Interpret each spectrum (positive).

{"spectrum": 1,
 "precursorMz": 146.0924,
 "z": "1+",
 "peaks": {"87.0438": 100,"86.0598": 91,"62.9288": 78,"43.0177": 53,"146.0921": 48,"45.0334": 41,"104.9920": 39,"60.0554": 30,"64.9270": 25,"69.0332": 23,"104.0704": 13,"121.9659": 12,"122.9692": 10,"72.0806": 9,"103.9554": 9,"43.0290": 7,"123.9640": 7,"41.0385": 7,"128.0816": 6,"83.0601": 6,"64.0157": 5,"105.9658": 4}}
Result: Likely 4-guanidinobutanoic acid, NC(N)=NCCCC(=O)O or a close isomer (C5H11N3O2, [M+H]+). Class: Carboxylic acids and derivatives. Elutes at 681 s. Energy setting: 35.
Candidates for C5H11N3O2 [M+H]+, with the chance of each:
- 4-guanidinobutanoic acid, NC(N)=NCCCC(=O)O 40%
- 4-(hydrazinylmethylideneamino)butanoic acid, NN=CNCCCC(=O)O 6%
- not listed 54%
Annotated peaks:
- m/z 41.0385 C3H5+
- m/z 43.0177 C2H3O+
- m/z 45.0334 C2H5O+
- m/z 69.0332 C4H5O+ loss of CH7N3O
- m/z 72.0806 C4H10N+ loss of CH2N2O2
- m/z 83.0601 C4H7N2+ loss of CH5NO2
- m/z 86.0598 C4H8NO+ loss of CH4N2O
- m/z 87.0438 C4H7O2+ loss of CH5N3
- m/z 104.0704 C4H10NO2+ loss of CH2N2
- m/z 128.0816 C5H10N3O+ loss of H2O
- m/z 146.0921 precursor

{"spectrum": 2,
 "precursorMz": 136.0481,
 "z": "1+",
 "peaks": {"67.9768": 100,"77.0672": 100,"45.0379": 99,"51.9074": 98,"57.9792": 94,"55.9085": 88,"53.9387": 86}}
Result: Tentative composition C4H7N3NaO+. This ion alone may not settle the call. Much of the strong signal is not assigned to this ion. Elutes at 681 s. Energy setting: 35.

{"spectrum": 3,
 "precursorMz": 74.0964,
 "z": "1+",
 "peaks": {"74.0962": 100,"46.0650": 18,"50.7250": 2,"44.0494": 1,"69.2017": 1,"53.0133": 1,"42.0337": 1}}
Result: Ion formula C4H12N+; adduct and structure open. Class: Organonitrogen compounds. Possibly formed in the source. Elutes at 681 s. Energy setting: 35.
Annotated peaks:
- m/z 44.0494 C2H6N+ loss of C2H6
- m/z 46.0650 C2H8N+ loss of C2H4
- m/z 74.0962 precursor

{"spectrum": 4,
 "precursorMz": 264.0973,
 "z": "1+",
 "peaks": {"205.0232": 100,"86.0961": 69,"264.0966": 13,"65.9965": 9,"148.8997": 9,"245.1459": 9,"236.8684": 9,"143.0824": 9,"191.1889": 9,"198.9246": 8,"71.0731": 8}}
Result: Tentative composition C8H20NNaO5P+. This scan alone may not settle the call. Elutes at 682 s. Energy setting: 35.
Annotated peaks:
- m/z 65.9965 C3NO+
- m/z 86.0961 C5H12N+
- m/z 205.0232 C5H11NaO5P+ loss of C3H9N
- m/z 264.0966 precursor

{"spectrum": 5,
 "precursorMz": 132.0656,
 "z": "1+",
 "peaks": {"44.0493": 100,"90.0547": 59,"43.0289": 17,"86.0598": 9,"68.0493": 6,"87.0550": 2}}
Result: [M+H]+ of C5H9NO3; best candidate, uncertain: N-acetylalanine, CC(=O)NC(C)C(=O)O. Class: Carboxylic acids and derivatives. The spectrum may be mixed. Elutes at 682 s. Energy setting: 35.
Candidates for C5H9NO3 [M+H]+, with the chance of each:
- N-acetylalanine, CC(=O)NC(C)C(=O)O 62%
- not listed 38%
Annotated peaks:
- m/z 44.0493 C2H6N+ loss of C3H4O3
- m/z 68.0493 C4H6N+ loss of CH2O2 + H2O
- m/z 86.0598 C4H8NO+ loss of CH2O2
- m/z 90.0547 C3H8NO2+ loss of C2H2O

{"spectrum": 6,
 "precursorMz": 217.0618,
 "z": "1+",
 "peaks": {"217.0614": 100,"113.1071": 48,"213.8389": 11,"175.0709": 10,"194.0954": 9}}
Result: [M+Na]+ of C6H14N2O3S, probably 2-piperazin-1-ylethanesulfonic acid, O=S(=O)(O)CCN1CCNCC1. Class: Diazinanes. This ion alone may not settle the call. Elutes at 686 s. Energy setting: 35.
Annotated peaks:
- m/z 113.1071 C6H13N2+ (piece *CCN1CCNCC1)
- m/z 217.0614 precursor

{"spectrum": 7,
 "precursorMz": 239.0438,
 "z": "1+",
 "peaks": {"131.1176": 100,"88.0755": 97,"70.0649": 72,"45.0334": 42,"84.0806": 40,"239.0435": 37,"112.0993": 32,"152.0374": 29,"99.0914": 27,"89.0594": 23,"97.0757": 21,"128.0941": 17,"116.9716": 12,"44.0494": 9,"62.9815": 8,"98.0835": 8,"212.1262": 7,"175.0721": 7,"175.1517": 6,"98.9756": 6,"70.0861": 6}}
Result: Low-mass fragments fit 99.0914 C5H11N2+, 97.0757 C5H9N2+, 89.0594 C4H9O2+, 88.0755 C4H10NO+, 84.0806 C5H10N+, 70.0649 C4H8N+, 45.0334 C2H5O+, 44.0494 C2H6N+. The spectrum may be mixed. Elutes at 686 s. Energy setting: 35.

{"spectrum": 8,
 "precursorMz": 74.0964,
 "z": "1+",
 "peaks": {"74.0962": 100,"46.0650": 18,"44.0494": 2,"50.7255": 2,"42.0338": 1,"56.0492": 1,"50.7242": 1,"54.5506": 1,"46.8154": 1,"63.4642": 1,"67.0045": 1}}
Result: Ion formula C4H12N+; adduct and structure open. Class: Organonitrogen compounds. Possibly formed in the source. Elutes at 686 s. Energy setting: 35.
Annotated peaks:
- m/z 44.0494 C2H6N+ loss of C2H6
- m/z 46.0650 C2H8N+ loss of C2H4
- m/z 74.0962 precursor

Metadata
Source: Homo sapiens
Acquired on: Thermo Orbitrap Fusion Lumos Tribrid
Study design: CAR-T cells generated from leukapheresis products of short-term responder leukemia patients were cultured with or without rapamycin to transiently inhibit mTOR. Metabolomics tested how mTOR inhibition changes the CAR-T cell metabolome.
Treatment: rapamycin (mTOR inhibitor)
Method: HILIC positive mode
Health: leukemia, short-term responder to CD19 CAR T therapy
Material: CAR-T cells
This injection: outcome: Short term responders
Study: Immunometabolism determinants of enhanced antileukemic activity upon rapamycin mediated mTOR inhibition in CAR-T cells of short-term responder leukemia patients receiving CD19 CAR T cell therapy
